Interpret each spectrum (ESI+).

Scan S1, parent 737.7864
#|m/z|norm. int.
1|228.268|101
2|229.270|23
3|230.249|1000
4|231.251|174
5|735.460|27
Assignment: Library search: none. Formula candidates: C48H101N2O2+ 0.24. RT = 711 s

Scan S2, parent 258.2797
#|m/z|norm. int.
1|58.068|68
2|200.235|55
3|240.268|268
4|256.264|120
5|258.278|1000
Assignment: Ion C16H36NO+, likely [M+H]+ of C16H35NO; structure open. (p = 0.88). RT = 628 s.
Annotated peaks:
  240.268: C16H34N+ (H2O lost)
  258.278: precursor

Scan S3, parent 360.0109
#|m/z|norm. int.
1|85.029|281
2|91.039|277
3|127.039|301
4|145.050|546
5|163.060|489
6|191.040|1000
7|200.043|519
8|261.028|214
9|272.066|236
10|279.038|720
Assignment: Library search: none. No formula scored well. Fragments with one fitting formula: 91.039 C3H7O3+, 85.029 C4H5O2+. RT = 15 s

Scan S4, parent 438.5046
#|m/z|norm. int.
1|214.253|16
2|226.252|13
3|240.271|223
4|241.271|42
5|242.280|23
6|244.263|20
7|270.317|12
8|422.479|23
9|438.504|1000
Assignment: Composition C30H64N+; not identified further. This scan alone may not settle the call. RT = 542 s

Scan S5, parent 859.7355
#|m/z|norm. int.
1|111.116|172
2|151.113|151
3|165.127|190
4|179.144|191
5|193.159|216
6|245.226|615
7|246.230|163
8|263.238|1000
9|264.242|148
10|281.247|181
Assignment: [M+H]+ of C54H98O7; a weak lead is CCCCCCC(O)CC=CCCCCCCCC(=O)OC(CC=CCCCCCCCC(=O)OC(CC=CCCCCCCCC(=O)O)CCCCCC)CCCCCC or something close to it. (p = 0.51). RT = 631 s.
Annotated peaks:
  165.127: C11H17O+
  193.159: C13H21O+
  245.226: C18H29+
  263.238: C18H31O+
  281.247: C18H33O2+
Candidates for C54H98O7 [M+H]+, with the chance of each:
  CCCCCCC(O)CC=CCCCCCCCC(=O)OC(CC=CCCCCCCCC(=O)OC(CC=CCCCCCCCC(=O)O)CCCCCC)CCCCCC (0.21)
  CCCCCC(O)CC=CCCCCCCCCC(=O)OC(CC=CCCCCCCCCC(=O)OC(CC=CCCCCCCCCC(=O)O)CCCCC)CCCCC (0.14)
  CCCCCC=CCC(O)CCCCCCCCC(=O)OC(CC=CCCCCC)CCCCCCCCC(=O)OC(CC=CCCCCC)CCCCCCCCC(=O)O (0.04)
  other (0.61)

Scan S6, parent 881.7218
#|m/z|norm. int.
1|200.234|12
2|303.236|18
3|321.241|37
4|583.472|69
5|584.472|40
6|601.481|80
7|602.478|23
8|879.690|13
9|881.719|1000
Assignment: [M+Na]+ of C54H98O7; a weak lead is CCCCCCC(O)CC=CCCCCCCCC(=O)OC(CC=CCCCCCCCC(=O)OC(CC=CCCCCCCCC(=O)O)CCCCCC)CCCCCC or something close to it. Another ion of the same compound would help confirm this. (p = 0.51). RT = 633 s

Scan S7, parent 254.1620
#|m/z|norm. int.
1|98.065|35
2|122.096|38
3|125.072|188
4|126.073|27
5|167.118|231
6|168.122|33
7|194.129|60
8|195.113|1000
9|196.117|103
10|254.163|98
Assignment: [M+H]+ of C11H19N5O2; a weak lead is Verpacamide A, NC(N)=NCCCC1NC(=O)C2CCCN2C1=O or something close to it. Likely class: Carboxylic acids and derivatives. (p = 0.58). RT = 25 s.
Annotated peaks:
  125.072: C6H9N2O+ (C5H11N3O lost)
  167.118: C9H15N2O+ (C2H5N3O lost)
  194.129: C10H16N3O+ (CH4N2O lost)
  195.113: C10H15N2O2+ (CH5N3 lost)
  254.163: precursor
Candidates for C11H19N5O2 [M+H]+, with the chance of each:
  Verpacamide A, NC(N)=NCCCC1NC(=O)C2CCCN2C1=O (0.58)
  other (0.42)

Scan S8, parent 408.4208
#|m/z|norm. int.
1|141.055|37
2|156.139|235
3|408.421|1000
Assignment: Best ion formula, uncertain: C27H54NO+. (p = 0.73). RT = 660 s.
Annotated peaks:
  156.139: C9H18NO+
  408.421: precursor
Candidates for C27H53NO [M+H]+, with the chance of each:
  N-pentyldocos-11-enamide, CCCCCCCCCCC=CCCCCCCCCCC(=O)NCCCCC (0.09)
  other (0.91)

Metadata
Source given for the study: food metagenome
MS platform: maXis
Sample: extract: ethanol; material: Milk_cows_fluid_whole; method: C18 RP-UHPLC, positive mode, maXis Impact
Project: GFOP - Food - Plate8 normalLQ
